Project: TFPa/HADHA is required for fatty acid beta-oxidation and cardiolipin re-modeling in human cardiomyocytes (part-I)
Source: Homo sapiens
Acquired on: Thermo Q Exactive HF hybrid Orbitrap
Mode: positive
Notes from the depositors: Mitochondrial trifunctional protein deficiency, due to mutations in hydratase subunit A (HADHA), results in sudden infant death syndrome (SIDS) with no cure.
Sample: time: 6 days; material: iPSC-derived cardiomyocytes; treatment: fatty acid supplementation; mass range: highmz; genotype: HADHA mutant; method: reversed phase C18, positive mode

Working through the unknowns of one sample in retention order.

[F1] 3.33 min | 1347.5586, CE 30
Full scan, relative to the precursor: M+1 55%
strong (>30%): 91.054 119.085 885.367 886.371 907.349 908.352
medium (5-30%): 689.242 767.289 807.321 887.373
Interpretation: Fragments with one fitting formula: 119.085 C9H11+, 91.054 C7H7+. Often a marker: 91.054 (benzyl or tropylium); isomers are possible. No formula scored well. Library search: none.

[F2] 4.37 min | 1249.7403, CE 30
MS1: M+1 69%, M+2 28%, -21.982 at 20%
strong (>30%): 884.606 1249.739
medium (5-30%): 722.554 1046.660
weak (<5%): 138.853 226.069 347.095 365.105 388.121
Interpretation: [M+Na]+ of C60H110N2O23; a weak lead is CCCCCCCCCCCCCC=CC(O)C(COC1OC(CO)C(OC2OC(CO)C(OC3OC(CO)C(O)C(O)C3NC(C)=O)C(OC3OC(CO)C(O)C(O)C3O)C2O)C(O)C1O)NC(=O)CCCCCCCCCCCCCCC or something close to it. Likely class: Sphingolipids. Confidence 0.52.
Fragment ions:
1249.739: C60H110N2NaO23+ precursor
1046.660: C52H97NNaO18+
388.121: C14H23NNaO10+
347.095: C12H20NaO10+
226.069: C8H13NNaO5+

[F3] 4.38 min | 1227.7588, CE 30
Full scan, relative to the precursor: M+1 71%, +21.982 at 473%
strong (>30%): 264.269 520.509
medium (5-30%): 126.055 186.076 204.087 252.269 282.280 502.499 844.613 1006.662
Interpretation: [M+H]+ of C60H110N2O23; a weak lead is CCCCCCCCCCCCCC=CC(O)C(COC1OC(CO)C(OC2OC(COC3OC(CO)C(O)C(O)C3NC(C)=O)C(O)C(OC3OC(CO)C(O)C(O)C3O)C2O)C(O)C1O)NC(=O)CCCCCCCCCCCCCCC or something close to it. Likely class: Sphingolipids. Confidence 0.53.
Ranked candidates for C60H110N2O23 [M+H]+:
Gb4Cer d18:1/16:0, CCCCCCCCCCCCCC=CC(O)C(COC1OC(CO)C(OC2OC(CO)C(OC3OC(CO)C(O)C(OC4OC(CO)C(O)C(O)C4NC(C)=O)C3O)C(O)C2O)C(O)C1O)NC(=O)CCCCCCCCCCCCCCC: 22%
iGb4Cer d18:1/16:0, CCCCCCCCCCCCCC=CC(O)C(COC1OC(CO)C(OC2OC(CO)C(O)C(OC3OC(CO)C(O)C(OC4OC(CO)C(O)C(O)C4NC(C)=O)C3O)C2O)C(O)C1O)NC(=O)CCCCCCCCCCCCCCC: 4%
CCCCCCCCCCCCCC=CC(O)C(COC1OC(CO)C(OC2OC(CO)C(OC3OC(CO)C(O)C(O)C3NC(C)=O)C(OC3OC(CO)C(O)C(O)C3O)C2O)C(O)C1O)NC(=O)CCCCCCCCCCCCCCC: 4%
CCCCCCCCCCCCCC=CC(O)C(COC1OC(CO)C(OC2OC(COC3OC(CO)C(O)C(O)C3NC(C)=O)C(O)C(OC3OC(CO)C(O)C(O)C3O)C2O)C(O)C1O)NC(=O)CCCCCCCCCCCCCCC: 4%
something else: 66%
Fragment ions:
844.613: C46H86NO12+
502.499: C34H64NO+
282.280: C18H36NO+
264.269: C18H34N+
252.269: C17H34N+
204.087: C8H14NO5+
186.076: C8H12NO4+
126.055: C6H8NO2+

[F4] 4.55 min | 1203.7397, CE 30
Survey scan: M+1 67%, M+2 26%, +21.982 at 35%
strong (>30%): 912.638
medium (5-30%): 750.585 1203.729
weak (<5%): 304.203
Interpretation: Ion C59H108N2NaO21+, likely [M+Na]+ of C59H108N2O21; structure open. Confidence 0.71.
Fragment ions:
1203.729: C59H108N2NaO21+ precursor
304.203: C20H27NNa+

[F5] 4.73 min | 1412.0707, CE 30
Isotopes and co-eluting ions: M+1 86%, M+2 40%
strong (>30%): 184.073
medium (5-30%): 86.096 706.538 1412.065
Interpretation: Ion formula probably C76H153N2O16P2+. Confidence 0.51.
Fragment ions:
1412.065: C76H153N2O16P2+ precursor
184.073: C5H15NO4P+
86.096: C5H12N+

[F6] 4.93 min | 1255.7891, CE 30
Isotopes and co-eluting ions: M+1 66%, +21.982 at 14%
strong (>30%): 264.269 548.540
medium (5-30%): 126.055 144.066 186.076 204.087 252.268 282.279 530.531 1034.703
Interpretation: [M+H]+ of C62H114N2O23; a weak lead is GA1 d18:1/18:0, CCCCCCCCCCCCCC=CC(O)C(COC1OC(CO)C(OC2OC(CO)C(OC3OC(CO)C(O)C(OC4OC(CO)C(O)C(O)C4O)C3NC(C)=O)C(O)C2O)C(O)C1O)NC(=O)CCCCCCCCCCCCCCCCC or something close to it. Likely class: Sphingolipids. Confidence 0.53.
Fragment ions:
1034.703: C54H100NO17+
282.279: C18H36NO+
264.269: C18H34N+
252.268: C17H34N+
204.087: C8H14NO5+
186.076: C8H12NO4+
144.066: C6H10NO3+
126.055: C6H8NO2+

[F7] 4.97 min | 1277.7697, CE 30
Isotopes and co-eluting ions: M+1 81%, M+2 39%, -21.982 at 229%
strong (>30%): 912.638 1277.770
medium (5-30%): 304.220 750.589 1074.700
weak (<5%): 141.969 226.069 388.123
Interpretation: [M+Na]+ of C62H114N2O23; a weak lead is CCCCCCCCCCCCCC=CC(O)C(COC1OC(CO)C(OC2OC(CO)C(OC3OC(CO)C(O)C(O)C3NC(C)=O)C(OC3OC(CO)C(O)C(O)C3O)C2O)C(O)C1O)NC(=O)CCCCCCCCCCCCCCCCC or something close to it. Confidence 0.52.
Fragment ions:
1277.770: C62H114N2NaO23+ precursor
226.069: C8H13NNaO5+

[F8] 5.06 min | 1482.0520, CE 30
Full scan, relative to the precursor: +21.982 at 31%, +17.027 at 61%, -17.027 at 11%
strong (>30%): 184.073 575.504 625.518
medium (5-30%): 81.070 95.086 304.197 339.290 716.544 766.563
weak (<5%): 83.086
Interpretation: Fragments with one fitting formula: 95.086 C7H11+, 81.070 C6H9+. No formula scored well. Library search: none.

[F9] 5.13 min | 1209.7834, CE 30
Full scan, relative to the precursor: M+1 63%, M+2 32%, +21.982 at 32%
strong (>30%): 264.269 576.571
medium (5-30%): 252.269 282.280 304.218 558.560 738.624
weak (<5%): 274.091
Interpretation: [M+H]+ of C61H112N2O21; a weak lead is GM3 d18:1/20:0, CCCCCCCCCCCCCC=CC(O)C(COC1OC(CO)C(OC2OC(CO)C(O)C(OC3(C(=O)O)CC(O)C(NC(C)=O)C(C(O)C(O)CO)O3)C2O)C(O)C1O)NC(=O)CCCCCCCCCCCCCCCCCCC or something close to it. Likely class: Sphingolipids. Confidence 0.52.
Ranked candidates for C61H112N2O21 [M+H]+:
GM3 d18:1/20:0, CCCCCCCCCCCCCC=CC(O)C(COC1OC(CO)C(OC2OC(CO)C(O)C(OC3(C(=O)O)CC(O)C(NC(C)=O)C(C(O)C(O)CO)O3)C2O)C(O)C1O)NC(=O)CCCCCCCCCCCCCCCCCCC: 39%
something else: 61%
Fragment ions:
738.624: C44H84NO7+
304.218: C23H28+•
282.280: C18H36NO+
274.091: C11H16NO7+
264.269: C18H34N+
252.269: C17H34N+

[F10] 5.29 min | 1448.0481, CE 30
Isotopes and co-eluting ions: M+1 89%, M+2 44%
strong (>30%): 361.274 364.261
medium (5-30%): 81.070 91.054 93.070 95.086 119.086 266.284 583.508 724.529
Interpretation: Fragments with one fitting formula: 119.086 C9H11+, 95.086 C7H11+, 93.070 C7H9+, 91.054 C7H7+, 81.070 C6H9+. No formula scored well. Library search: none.

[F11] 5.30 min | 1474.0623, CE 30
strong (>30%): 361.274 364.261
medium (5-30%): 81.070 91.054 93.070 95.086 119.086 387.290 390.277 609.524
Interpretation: Fragments with one fitting formula: 119.086 C9H11+, 95.086 C7H11+, 93.070 C7H9+, 91.054 C7H7+, 81.070 C6H9+. Often a marker: 91.054 (benzyl or tropylium); isomers are possible. No formula scored well. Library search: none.

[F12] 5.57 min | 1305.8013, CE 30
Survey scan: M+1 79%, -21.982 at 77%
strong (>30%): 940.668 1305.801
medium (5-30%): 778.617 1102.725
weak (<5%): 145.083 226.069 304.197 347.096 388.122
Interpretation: [M+Na]+ of C64H118N2O23; a weak lead is CCCCCCCCCCCCCC=CC(O)C(COC1OC(CO)C(OC2OC(CO)C(O)C(OC3OC(CO)C(O)C(OC4OC(CO)C(O)C(O)C4O)C3NC(C)=O)C2O)C(O)C1O)NC(=O)CCCCCCCCCCCCCCCCCCC or something close to it. Confidence 0.51.
Fragment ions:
1305.801: C64H118N2NaO23+ precursor
226.069: C8H13NNaO5+

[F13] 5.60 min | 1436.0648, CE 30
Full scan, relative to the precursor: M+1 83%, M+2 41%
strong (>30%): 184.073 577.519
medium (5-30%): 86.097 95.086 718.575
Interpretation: Fragments with one fitting formula: 95.086 C7H11+, 86.097 C5H12N+. No formula scored well. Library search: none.

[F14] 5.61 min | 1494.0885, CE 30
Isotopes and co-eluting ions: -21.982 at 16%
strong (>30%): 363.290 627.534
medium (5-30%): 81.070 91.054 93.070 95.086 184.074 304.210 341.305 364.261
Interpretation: Fragments with one fitting formula: 95.086 C7H11+, 93.070 C7H9+, 91.054 C7H7+, 81.070 C6H9+. No formula scored well. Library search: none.

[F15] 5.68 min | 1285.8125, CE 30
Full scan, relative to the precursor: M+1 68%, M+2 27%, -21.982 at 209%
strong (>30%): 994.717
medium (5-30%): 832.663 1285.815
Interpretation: Ion C65H118N2NaO21+, likely [M+Na]+ of C65H118N2O21; structure open. Likely class: Sphingolipids. Confidence 0.85.
Ranked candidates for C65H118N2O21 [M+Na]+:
GM3 d18:1/24:1, CCCCCCCCC=CCCCCCCCCCCCCCC(=O)NC(COC1OC(CO)C(OC2OC(CO)C(O)C(OC3(C(=O)O)CC(O)C(NC(C)=O)C(C(O)C(O)CO)O3)C2O)C(O)C1O)C(O)C=CCCCCCCCCCCCCC: 19%
CCCCCC=CC=CCCCCCCCCCCCCC(=O)NC(COC1OC(CO)C(OC2OC(CO)C(O)C(OC3(C(=O)O)CC(O)C(NC(C)=O)C(C(O)C(O)CO)O3)C2O)C(O)C1O)C(O)CCCCCCCCCCCCCCCCC: 6%
CCCCCCC=CCCCCCCCCCC(=O)NC(COC1OC(CO)C(OC2OC(CO)C(O)C(OC3(C(=O)O)CC(O)C(NC(C)=O)C(C(O)C(O)CO)O3)C2O)C(O)C1O)C(O)C=CCCCCCCCCCCCCCCCCCCC: 5%
something else: 70%
